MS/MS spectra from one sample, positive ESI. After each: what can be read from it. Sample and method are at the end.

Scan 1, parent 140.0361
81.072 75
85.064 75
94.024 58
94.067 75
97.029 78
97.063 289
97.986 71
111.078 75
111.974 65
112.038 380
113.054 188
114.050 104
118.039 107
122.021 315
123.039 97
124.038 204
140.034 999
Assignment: Losses from the precursor: HNCO to 97.029. It comes off at 32 s.

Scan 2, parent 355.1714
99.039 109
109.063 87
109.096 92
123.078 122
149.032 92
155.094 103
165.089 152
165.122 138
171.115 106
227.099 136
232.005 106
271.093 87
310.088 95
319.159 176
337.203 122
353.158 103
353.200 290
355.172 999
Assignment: By mass alone: 171.115 C13H15+, 165.122 C6H17N2O3+. It comes off at 205 s.

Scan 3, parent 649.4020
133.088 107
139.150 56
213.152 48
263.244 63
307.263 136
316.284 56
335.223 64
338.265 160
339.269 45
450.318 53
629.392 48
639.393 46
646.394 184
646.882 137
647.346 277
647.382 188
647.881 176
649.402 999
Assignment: Losses from the precursor: HF to 629.392. It comes off at 348 s.
